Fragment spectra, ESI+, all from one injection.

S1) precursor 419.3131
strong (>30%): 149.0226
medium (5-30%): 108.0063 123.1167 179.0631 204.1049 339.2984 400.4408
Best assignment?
Likely formula C26H42O4 ([M+H]+, ion C26H43O4+). It comes off at 4607 s.
Peak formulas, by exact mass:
  123.1167 = C9H15+
  149.0226 = C8H5O3+
Possible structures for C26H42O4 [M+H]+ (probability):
  Diisononyl phthalate, CC(C)CCCCCCOC(=O)c1ccccc1C(=O)OCCCCCCC(C)C 0.26
  Octyl decyl phthalate, CCCCCCCCCCOC(=O)c1ccccc1C(=O)OCCCCCCCC 0.06
  Dinonyl phthalate, CCCCCCCCCOC(=O)c1ccccc1C(=O)OCCCCCCCCC 0.04
  Di(2-nonyl) phthalate, CCCCCCCC(C)OC(=O)c1ccccc1C(=O)OC(C)CCCCCCC 0.03
  none of these 0.61

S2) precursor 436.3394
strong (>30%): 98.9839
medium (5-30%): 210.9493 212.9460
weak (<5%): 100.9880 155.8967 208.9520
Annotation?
Tentative composition C26H46NO4+. A better scan would help confirm this. Some main peaks are unassigned, so the spectrum may be mixed. It comes off at 4609 s.

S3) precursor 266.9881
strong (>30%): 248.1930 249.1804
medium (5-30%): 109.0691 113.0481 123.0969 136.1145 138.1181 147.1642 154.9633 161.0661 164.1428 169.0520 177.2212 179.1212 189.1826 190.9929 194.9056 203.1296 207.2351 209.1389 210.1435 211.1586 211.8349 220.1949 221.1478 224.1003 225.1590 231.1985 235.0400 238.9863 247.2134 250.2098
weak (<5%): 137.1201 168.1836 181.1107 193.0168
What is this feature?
Likely inorganic or metal-containing ion. A better scan would help confirm this. It comes off at 4627 s.

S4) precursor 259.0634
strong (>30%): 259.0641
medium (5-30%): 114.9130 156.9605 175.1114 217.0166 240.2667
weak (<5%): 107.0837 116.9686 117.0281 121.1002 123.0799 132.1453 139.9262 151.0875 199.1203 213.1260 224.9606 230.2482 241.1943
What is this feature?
Neutral losses: C3H6 to 217.0166. Low-mass fragments fit 123.0799 C8H11O+, 121.1002 C9H13+. No confident formula. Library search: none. It comes off at 4627 s.

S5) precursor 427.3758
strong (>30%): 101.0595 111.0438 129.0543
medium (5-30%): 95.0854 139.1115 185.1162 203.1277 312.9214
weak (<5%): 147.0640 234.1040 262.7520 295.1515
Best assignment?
Likely formula C26H50O4 ([M+H]+, ion C26H51O4+). It comes off at 4640 s.
Peak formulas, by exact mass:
  95.0854 = C7H11+
  101.0595 = C5H9O2+
  111.0438 = C6H7O2+
  129.0543 = C6H9O3+
  139.1115 = C9H15O+
  147.0640 = C6H11O4+
  185.1162 = C10H17O3+
  203.1277 = C10H19O4+
Possible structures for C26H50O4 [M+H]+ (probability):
  bis(8-methylnonyl) hexanedioate, CC(C)CCCCCCCOC(=O)CCCCC(=O)OCCCCCCCC(C)C 0.21
  didecyl hexanedioate, CCCCCCCCCCOC(=O)CCCCC(=O)OCCCCCCCCCC 0.08
  bis(5-methyl-2-propan-2-ylhexyl) hexanedioate, CC(C)CCC(COC(=O)CCCCC(=O)OCC(CCC(C)C)C(C)C)C(C)C 0.03
  none of these 0.68

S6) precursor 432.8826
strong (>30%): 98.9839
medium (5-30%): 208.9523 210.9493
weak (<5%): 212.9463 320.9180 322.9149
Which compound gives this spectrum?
Likely inorganic or metal-containing ion. It comes off at 4650 s.

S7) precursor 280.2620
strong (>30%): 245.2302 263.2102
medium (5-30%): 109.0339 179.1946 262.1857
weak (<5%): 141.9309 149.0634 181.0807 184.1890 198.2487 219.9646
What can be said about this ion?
Tentative composition C18H34NO+. Some main peaks are unassigned, so the spectrum may be mixed. It comes off at 4652 s.

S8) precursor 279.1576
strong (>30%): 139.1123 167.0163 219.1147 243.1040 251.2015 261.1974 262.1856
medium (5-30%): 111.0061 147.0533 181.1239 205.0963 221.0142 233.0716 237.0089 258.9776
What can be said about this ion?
Composition C16H23O4+; not identified further. A better scan would help confirm this. Some main peaks are unassigned, so the spectrum may be mixed. It comes off at 4654 s.

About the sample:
Species: Mus musculus
Acquired on: LTQ Orbitrap Velos
Study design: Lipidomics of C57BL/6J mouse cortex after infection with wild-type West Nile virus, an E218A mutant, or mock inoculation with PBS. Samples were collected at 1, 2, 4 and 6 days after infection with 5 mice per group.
Time: 4 days
Treatment: mock (PBS)
Strain: C57BL/6J
Method: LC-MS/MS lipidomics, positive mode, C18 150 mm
Material: brain cortex
Extract: MPLEx chloroform/methanol, lipid phase
Data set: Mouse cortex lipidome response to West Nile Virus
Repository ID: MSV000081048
